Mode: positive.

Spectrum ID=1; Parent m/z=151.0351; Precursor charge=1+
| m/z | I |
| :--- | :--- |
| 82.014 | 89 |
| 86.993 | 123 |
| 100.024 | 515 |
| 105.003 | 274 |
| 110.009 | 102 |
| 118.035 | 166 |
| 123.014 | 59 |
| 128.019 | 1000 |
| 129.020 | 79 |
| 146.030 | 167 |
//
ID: Reads as magnesium adduct ion (MgC5H7N2O2+). tR 0.2 min.

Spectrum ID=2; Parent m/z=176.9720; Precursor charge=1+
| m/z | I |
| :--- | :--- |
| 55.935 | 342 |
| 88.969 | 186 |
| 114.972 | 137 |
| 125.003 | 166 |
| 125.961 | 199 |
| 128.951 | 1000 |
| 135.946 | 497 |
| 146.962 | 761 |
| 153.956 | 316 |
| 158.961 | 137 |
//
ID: Likely inorganic or metal-containing ion. tR 0.1 min.

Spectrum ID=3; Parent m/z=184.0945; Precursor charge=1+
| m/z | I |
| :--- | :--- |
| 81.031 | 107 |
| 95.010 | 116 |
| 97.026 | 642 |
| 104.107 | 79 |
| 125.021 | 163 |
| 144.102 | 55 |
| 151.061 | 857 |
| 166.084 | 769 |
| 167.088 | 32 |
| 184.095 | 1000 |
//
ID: Likely formula C7H15NO3 ([M+Na]+, ion C7H15NNaO3+). tR 0.2 min.
Annotated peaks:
184.095 C7H15NNaO3+ (precursor)
166.084 C7H13NNaO2+
144.102 C7H14NO2+
125.021 C4H6NaO3+
104.107 C5H14NO+
97.026 C3H6NaO2+
95.010 C3H4NaO2+
81.031 C3H6NaO+

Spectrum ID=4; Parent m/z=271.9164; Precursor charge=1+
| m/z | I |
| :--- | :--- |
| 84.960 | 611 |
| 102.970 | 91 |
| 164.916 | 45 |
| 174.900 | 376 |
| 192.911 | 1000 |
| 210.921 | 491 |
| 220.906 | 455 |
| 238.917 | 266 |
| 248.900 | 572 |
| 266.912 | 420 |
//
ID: Likely inorganic or metal-containing ion. tR 0.1 min.

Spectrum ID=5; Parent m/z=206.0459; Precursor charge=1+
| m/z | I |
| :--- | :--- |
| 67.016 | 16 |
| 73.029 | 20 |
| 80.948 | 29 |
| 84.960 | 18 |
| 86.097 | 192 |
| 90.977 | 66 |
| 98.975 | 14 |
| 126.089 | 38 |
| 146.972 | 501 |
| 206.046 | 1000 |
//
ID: Likely choline sulfate, C[N+](C)(C)CCOS(=O)(=O)[O-] (C5H13NO4S, [M+Na]+). Class: Organic sulfuric acids and derivatives. tR 0.3 min.
Annotated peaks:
206.046 C5H13NNaO4S+ (precursor)
146.972 C2H4NaO4S+
126.089 C5H13NNaO+ (piece *OCC[N+](C)(C)C)
86.097 C5H12N+
73.029 C3H5O2+
Possible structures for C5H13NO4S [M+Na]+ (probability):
79% choline sulfate, C[N+](C)(C)CCOS(=O)(=O)[O-]
21% other

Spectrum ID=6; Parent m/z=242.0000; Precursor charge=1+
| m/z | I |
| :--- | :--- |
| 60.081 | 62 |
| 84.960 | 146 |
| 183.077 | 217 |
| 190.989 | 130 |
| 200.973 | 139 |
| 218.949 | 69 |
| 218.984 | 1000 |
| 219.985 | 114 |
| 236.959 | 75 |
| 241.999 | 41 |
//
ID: Likely inorganic or metal-containing ion. tR 0.3 min.

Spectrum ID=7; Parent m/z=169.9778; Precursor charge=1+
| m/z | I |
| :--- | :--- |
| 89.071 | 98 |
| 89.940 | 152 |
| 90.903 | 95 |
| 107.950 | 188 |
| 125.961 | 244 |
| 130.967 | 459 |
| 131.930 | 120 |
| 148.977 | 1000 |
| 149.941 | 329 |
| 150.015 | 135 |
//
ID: Likely inorganic or metal-containing ion. tR 0.1 min.

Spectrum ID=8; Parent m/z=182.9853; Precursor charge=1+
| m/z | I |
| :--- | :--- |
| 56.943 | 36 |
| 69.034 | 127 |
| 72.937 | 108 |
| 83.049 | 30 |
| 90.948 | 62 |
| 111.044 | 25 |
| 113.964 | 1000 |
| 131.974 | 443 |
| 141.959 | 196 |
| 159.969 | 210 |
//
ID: Likely inorganic or metal-containing ion. tR 0.2 min.

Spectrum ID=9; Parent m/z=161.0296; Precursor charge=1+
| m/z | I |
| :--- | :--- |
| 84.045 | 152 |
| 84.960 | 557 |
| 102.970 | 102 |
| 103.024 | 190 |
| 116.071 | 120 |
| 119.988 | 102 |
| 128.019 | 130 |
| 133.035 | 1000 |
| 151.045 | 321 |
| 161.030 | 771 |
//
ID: Reads as magnesium adduct ion (MgC4H9O5+). This scan alone may not settle the call. tR 0.3 min.

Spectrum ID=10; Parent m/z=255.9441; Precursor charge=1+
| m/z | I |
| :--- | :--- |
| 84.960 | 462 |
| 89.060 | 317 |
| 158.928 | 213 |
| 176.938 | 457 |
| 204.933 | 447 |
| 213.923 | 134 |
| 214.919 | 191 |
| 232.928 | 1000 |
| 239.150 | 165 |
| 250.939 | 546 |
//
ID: Likely inorganic or metal-containing ion. tR 0.2 min.

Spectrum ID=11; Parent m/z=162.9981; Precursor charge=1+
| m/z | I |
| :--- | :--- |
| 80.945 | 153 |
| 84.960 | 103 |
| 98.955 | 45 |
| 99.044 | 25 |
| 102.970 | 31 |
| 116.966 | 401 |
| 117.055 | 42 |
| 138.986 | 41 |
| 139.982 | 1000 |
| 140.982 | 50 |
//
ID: Likely inorganic or metal-containing ion. tR 0.1 min.

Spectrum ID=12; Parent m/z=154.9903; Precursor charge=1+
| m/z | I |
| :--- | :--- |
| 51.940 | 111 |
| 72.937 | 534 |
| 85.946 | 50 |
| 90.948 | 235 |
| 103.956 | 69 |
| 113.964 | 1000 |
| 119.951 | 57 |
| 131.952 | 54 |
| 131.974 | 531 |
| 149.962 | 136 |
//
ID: Likely inorganic or metal-containing ion. tR 0.1 min.

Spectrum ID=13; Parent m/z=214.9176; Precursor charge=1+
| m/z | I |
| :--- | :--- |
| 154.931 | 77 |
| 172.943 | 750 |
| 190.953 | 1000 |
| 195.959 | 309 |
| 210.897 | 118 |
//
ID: Likely inorganic or metal-containing ion. This scan alone may not settle the call. tR 0.2 min.

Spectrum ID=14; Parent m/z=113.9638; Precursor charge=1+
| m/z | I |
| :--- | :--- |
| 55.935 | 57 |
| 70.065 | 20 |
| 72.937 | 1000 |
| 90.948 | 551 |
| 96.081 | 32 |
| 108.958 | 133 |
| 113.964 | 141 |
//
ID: Reads as iron adduct ion (FeC2H4NO+). tR 0.1 min.

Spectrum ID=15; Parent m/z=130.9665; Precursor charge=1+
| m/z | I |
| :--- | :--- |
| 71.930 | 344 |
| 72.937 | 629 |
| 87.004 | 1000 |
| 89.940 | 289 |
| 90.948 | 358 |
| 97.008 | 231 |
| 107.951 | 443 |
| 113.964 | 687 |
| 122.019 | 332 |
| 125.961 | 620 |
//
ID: Reads as iron adduct ion (FeC2H5NO2+). tR 0.1 min.

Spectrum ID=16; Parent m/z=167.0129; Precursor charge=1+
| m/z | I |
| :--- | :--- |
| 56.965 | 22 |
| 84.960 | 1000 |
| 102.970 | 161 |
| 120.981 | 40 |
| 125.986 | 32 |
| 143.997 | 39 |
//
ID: Likely inorganic or metal-containing ion. tR 0.3 min.

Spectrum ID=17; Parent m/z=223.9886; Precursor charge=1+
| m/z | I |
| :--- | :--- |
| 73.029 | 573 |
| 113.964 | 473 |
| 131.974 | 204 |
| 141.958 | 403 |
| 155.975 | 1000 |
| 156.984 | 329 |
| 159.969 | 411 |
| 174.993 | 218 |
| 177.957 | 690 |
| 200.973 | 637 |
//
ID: Likely inorganic or metal-containing ion. tR 0.2 min.

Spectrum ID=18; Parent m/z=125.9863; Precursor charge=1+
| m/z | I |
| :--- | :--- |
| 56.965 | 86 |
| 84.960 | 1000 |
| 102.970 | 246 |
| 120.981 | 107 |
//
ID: Reads as calcium adduct ion (CaC3H4NO2+). tR 0.1 min.

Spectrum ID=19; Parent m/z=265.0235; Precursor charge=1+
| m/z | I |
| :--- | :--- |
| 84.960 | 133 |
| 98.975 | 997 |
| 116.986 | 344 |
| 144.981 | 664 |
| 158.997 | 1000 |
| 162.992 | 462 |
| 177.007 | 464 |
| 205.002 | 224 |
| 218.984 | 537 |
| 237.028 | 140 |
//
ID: Reads as calcium adduct ion (CaC8H12NO5Na+). tR 0.3 min.

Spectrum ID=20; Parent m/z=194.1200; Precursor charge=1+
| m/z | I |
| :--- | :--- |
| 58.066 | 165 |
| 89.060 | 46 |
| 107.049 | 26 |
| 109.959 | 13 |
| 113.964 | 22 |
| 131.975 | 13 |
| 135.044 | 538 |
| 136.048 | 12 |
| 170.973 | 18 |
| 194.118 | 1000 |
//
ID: Likely formula C11H15NO2 ([M+H]+, ion C11H16NO2+). tR 0.2 min.
Annotated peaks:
194.118 C11H16NO2+ (precursor)
135.044 C8H7O2+
107.049 C7H7O+
58.066 C3H8N+
Possible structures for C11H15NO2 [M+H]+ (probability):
20% Butyl 4-aminobenzoate, CCCCOC(=O)c1ccc(N)cc1
4% pentyl pyridine-4-carboxylate, CCCCCOC(=O)c1ccncc1
76% other

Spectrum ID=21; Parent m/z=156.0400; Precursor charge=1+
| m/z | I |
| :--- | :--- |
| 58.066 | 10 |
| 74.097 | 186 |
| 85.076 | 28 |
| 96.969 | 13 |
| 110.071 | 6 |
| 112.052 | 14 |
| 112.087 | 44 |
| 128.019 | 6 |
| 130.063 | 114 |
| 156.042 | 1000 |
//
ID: No confident match or formula. tR 0.2 min.

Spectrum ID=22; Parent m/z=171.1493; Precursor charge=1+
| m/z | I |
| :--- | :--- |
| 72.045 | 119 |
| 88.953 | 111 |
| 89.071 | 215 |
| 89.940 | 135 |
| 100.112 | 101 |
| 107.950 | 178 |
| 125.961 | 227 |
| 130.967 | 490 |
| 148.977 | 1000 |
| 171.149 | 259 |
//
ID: Tentative composition C9H19N2O+. Much of the strong signal is not assigned to this ion. tR 0.2 min.

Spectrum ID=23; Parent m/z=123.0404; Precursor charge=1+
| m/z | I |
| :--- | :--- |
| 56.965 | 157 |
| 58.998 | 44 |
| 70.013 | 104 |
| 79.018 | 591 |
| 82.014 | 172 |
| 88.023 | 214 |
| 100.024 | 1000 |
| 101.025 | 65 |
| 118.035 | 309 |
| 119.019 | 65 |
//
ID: Reads as magnesium adduct ion (MgC4H7N2O+). This scan alone may not settle the call. tR 0.3 min.

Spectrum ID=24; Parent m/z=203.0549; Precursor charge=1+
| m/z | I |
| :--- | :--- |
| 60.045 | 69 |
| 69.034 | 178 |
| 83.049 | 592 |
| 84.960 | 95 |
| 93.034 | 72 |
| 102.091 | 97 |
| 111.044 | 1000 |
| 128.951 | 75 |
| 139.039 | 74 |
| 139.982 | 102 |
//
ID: Likely formula C8H10O6 ([M+H]+, ion C8H11O6+). tR 0.1 min.
Annotated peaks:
139.039 C7H7O3+
111.044 C6H7O2+
93.034 C6H5O+
83.049 C5H7O+
69.034 C4H5O+

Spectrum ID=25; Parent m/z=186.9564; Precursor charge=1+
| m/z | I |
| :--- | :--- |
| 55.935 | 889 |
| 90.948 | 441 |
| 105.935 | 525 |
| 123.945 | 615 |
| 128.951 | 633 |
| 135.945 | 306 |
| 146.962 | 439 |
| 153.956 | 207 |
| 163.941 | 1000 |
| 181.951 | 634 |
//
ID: Likely inorganic or metal-containing ion. tR 0.1 min.

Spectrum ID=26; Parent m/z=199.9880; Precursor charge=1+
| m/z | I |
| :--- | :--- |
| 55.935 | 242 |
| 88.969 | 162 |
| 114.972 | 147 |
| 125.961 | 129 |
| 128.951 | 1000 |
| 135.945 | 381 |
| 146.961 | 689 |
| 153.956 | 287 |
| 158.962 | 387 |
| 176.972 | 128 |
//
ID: Likely inorganic or metal-containing ion. tR 0.1 min.

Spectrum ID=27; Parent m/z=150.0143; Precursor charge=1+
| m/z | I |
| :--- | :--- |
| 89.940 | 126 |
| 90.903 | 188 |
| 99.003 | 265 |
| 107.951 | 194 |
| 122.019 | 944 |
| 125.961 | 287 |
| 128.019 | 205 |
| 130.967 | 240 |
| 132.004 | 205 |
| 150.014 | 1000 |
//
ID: Likely inorganic or metal-containing ion. This scan alone may not settle the call. tR 0.1 min.

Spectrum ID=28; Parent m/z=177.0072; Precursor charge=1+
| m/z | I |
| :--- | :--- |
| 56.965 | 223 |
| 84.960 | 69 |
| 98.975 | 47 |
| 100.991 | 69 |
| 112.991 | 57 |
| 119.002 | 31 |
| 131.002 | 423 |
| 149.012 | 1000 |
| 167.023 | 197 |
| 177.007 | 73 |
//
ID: Reads as calcium adduct ion (CaC4H9O5+). tR 0.3 min.

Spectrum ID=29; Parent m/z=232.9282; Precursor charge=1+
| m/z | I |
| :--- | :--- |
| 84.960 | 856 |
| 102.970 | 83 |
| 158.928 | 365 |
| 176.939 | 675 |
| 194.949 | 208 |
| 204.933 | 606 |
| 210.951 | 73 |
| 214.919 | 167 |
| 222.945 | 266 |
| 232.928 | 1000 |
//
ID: Likely inorganic or metal-containing ion. tR 0.2 min.

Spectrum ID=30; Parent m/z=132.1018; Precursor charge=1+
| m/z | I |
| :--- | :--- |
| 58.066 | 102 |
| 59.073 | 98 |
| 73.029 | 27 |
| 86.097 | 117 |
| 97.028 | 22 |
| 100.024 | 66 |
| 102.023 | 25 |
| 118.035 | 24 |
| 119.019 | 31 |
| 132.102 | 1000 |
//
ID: Likely formula C6H13NO2 ([M+H]+, ion C6H14NO2+). tR 0.3 min.
Annotated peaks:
132.102 C6H14NO2+ (precursor)
86.097 C5H12N+
73.029 C3H5O2+
58.066 C3H8N+

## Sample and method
Source given for the study: environmental samples
Mass spectrometer: Q Exactive
Study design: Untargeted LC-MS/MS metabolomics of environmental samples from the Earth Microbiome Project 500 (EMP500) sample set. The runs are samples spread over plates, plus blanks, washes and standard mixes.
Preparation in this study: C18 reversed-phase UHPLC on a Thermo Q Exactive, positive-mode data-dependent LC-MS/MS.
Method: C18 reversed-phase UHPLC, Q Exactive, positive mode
Project: EMP 500 Metabolomics
